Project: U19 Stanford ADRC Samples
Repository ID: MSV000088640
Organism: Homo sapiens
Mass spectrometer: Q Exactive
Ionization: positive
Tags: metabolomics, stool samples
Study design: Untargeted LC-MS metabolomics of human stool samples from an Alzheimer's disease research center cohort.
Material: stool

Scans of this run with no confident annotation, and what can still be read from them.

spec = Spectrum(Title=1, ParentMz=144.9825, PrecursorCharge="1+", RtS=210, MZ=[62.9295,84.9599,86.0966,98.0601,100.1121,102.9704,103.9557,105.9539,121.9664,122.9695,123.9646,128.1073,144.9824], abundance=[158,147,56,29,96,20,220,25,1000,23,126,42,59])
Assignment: Reads as inorganic or metal-containing ion. Confidence 0.80.

spec = Spectrum(Title=2, ParentMz=346.2585, PrecursorCharge="1+", RtS=211, MZ=[81.0701,93.0700,95.0857,99.0442,105.0701,107.0857,109.1014,123.0807,125.0602,125.0965,127.1121,133.1016,147.1171,155.1068,165.1278,193.1592,211.1696,222.1128,275.2008,293.2111,311.2218,313.1647], abundance=[306,250,285,324,248,541,269,322,284,624,565,263,248,541,262,550,707,584,835,751,1000,402], annotation=["C6H9+","C7H9+","C7H11+","C5H7O2+","C8H9+","C8H11+","C8H13+","C8H11O+","C7H9O2+","C8H13O+","C8H15O+","C10H13+","C11H15+","C9H15O2+","C11H17O+","","C13H23O2+","","C18H27O2+","C18H29O3+","C18H31O4+",""])
Assignment: Ion formula probably C18H36NO5+. Confidence 0.57.

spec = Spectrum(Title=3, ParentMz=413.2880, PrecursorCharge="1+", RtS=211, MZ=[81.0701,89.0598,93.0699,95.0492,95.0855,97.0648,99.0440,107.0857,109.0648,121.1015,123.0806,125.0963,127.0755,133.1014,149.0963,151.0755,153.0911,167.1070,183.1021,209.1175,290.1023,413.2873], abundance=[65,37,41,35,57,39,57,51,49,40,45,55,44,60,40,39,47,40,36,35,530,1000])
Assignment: Low-mass fragments fit 149.0963 C10H13O+, 133.1014 C10H13+, 127.0755 C7H11O2+, 125.0963 C8H13O+, 123.0806 C8H11O+, 121.1015 C9H13+, 109.0648 C7H9O+, 107.0857 C8H11+, 99.0440 C5H7O2+, 97.0648 C6H9O+, 95.0855 C7H11+, 95.0492 C6H7O+, 93.0699 C7H9+, 89.0598 C4H9O2+, 81.0701 C6H9+. No confident formula. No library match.

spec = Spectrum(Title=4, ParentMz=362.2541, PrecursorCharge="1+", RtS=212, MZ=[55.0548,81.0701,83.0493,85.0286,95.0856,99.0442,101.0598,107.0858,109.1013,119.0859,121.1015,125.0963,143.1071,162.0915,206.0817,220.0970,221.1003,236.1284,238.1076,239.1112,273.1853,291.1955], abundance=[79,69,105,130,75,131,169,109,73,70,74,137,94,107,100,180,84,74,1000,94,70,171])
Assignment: C18H36NO6+; most likely C18H32O6 as [M+NH4]+. No structure assigned. Some main peaks are unassigned, so the spectrum may be mixed.

spec = Spectrum(Title=5, ParentMz=367.2104, PrecursorCharge="1+", RtS=213, MZ=[81.0700,83.0492,85.0649,91.8916,93.0699,95.0492,95.0856,99.0441,99.0806,107.0856,109.0649,109.1013,119.0859,123.0806,125.0963,133.1015,135.0807,137.0962,165.0911,179.1069,183.1017,367.2093], abundance=[55,51,47,46,69,46,78,260,48,74,64,57,54,101,59,62,47,68,104,47,68,1000], annotation=["C6H9+","C5H7O+","C5H9O+","","C7H9+","C6H7O+","C7H11+","C5H7O2+","C6H11O+","C8H11+","C7H9O+","C8H13+","C9H11+","C8H11O+","C8H13O+","C10H13+","C9H11O+","C9H13O+","C10H13O2+","C11H15O2+","C10H15O3+","C18H32NaO6+ (precursor)"])
Assignment: Ion formula probably C18H32NaO6+. Confidence 0.56.

spec = Spectrum(Title=6, ParentMz=494.2938, PrecursorCharge="1+", RtS=213, MZ=[81.0701,84.0810,89.0599,93.0701,95.0492,105.0702,107.0858,109.1014,124.0761,125.0967,149.0966,151.0757,180.1023,227.1278,275.2015,293.2119,311.2224,396.3264,397.3316,414.3367,415.3409,494.2916], abundance=[122,324,107,103,108,111,154,131,103,206,116,133,99,114,185,240,230,489,140,1000,228,152], annotation=["C6H9+","C5H10N+","","C7H9+","C6H7O+","C8H9+","C8H11+","C8H13+","C7H10NO+","C8H13O+","C10H13O+","C9H11O2+","C10H14NO2+","C12H19O4+","C18H27O2+","C18H29O3+","C18H31O4+","C27H42NO+","","C27H44NO2+","","C27H44NO5S+ (precursor)"])
Assignment: Ion formula probably C27H44NO5S+. Confidence 0.83.

spec = Spectrum(Title=7, ParentMz=360.2375, PrecursorCharge="1+", RtS=214, MZ=[59.0496,81.0701,85.0285,93.0700,95.0856,97.0650,99.0442,105.0337,107.0857,109.0651,119.0858,123.0807,125.0964,153.0912,155.1068,163.0753,234.1129,235.1162,236.1284,289.1798,307.1911,325.2010], abundance=[132,128,130,143,163,99,149,98,111,112,119,104,129,103,99,257,342,136,1000,149,194,114], annotation=["C3H7O+","C6H9+","C4H5O2+","C7H9+","C7H11+","C6H9O+","C5H7O2+","C7H5O+","C8H11+","C7H9O+","C9H11+","C8H11O+","C8H13O+","C9H13O2+","C9H15O2+","C10H11O2+","","","","C18H25O3+","C18H27O4+","C18H29O5+"])
Assignment: C18H34NO6+; most likely C18H30O6 as [M+NH4]+. No structure assigned. Confidence 0.81.

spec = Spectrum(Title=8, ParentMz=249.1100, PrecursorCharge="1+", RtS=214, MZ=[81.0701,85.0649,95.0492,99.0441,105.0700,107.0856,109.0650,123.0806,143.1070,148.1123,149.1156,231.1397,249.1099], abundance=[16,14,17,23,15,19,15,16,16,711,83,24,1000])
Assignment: Ion formula probably C12H18NaO4+. This scan alone may not settle the call.

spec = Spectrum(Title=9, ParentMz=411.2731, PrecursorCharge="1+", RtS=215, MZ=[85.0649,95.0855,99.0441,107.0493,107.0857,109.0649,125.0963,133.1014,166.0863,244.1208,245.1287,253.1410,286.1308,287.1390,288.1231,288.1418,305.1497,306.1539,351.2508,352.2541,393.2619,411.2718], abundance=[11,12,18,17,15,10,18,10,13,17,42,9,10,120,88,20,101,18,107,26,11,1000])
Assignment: Ion formula probably C21H40NaO6+. This scan alone may not settle the call.

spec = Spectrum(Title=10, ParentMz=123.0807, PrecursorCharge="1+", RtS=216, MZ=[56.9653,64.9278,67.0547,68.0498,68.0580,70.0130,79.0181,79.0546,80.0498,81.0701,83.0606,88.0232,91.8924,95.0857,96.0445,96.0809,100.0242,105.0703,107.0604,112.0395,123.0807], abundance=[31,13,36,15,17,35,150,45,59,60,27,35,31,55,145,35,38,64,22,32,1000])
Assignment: C8H11O+; most likely C8H10O as [M+H]+. No structure assigned.

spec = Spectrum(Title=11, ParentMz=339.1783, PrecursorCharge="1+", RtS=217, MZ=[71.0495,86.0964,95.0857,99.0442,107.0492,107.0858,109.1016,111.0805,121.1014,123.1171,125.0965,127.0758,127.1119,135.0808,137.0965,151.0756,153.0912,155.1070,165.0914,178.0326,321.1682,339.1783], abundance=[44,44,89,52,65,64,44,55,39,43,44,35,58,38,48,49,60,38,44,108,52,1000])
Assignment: Mass differences fit H2O to 321.1682. Low-mass fragments fit 155.1070 C9H15O2+, 137.0965 C9H13O+, 135.0808 C9H11O+, 127.1119 C8H15O+, 127.0758 C7H11O2+, 125.0965 C8H13O+, 123.1171 C9H15+, 121.1014 C9H13+, 111.0805 C7H11O+, 109.1016 C8H13+, 107.0858 C8H11+, 107.0492 C7H7O+, 99.0442 C5H7O2+, 95.0857 C7H11+, 86.0964 C5H12N+, 71.0495 C4H7O+. Possible markers: 86.0964 (leucine or isoleucine immonium). No confident formula. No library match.

spec = Spectrum(Title=12, ParentMz=365.1935, PrecursorCharge="1+", RtS=218, MZ=[69.0702,81.0701,95.0857,97.0650,99.0441,99.0804,109.0652,109.1015,113.0600,123.0808,125.0600,126.0221,133.1014,137.0967,145.1013,148.0760,159.0447,165.0913,180.1022,209.1167,349.1991,365.1933], abundance=[72,97,131,73,130,71,88,51,61,70,72,57,59,51,58,55,76,75,148,58,51,1000], annotation=["C5H9+","C6H9+","C7H11+","C6H9O+","C5H7O2+","C6H11O+","C7H9O+","C8H13+","C6H9O2+","C8H11O+","C7H9O2+","","C10H13+","C9H13O+","C11H13+","","C10H7O2+","C10H13O2+","","C12H17O3+","","C18H30NaO6+ (precursor)"])
Assignment: Ion formula probably C18H30NaO6+. The call may need more than this one scan. Confidence 0.60.

spec = Spectrum(Title=13, ParentMz=221.1651, PrecursorCharge="1+", RtS=218, MZ=[58.0656,91.0542,119.0494,134.0967,135.0442,148.1124,149.1156,163.0391,178.1228], abundance=[78,26,78,67,23,1000,114,21,83], annotation=["C3H8N+","","C8H7O+","C9H12N+","","C10H14N+","","","C11H16NO+"])
Assignment: C13H21N2O+; most likely C13H20N2O as [M+H]+. No structure assigned. Confidence 0.76.

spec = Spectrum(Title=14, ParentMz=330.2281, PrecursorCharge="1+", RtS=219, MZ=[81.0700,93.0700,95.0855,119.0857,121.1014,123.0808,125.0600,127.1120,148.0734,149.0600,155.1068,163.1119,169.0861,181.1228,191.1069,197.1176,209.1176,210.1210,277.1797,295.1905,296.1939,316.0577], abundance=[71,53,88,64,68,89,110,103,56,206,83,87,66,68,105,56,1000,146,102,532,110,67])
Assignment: C17H32NO5+; most likely C17H28O5 as [M+NH4]+. No structure assigned.

spec = Spectrum(Title=15, ParentMz=609.3285, PrecursorCharge="1+", RtS=219, MZ=[124.0760,164.0706,180.1022,181.1055,182.0815,303.1705,304.1739,317.1496], abundance=[105,25,1000,96,24,357,62,28], annotation=["C7H10NO+","","C10H14NO2+","","","C17H23N2O3+","",""])
Assignment: Ion formula probably C33H45N4O7+. Likely class: Tetrapyrroles and derivatives. Confidence 0.87.
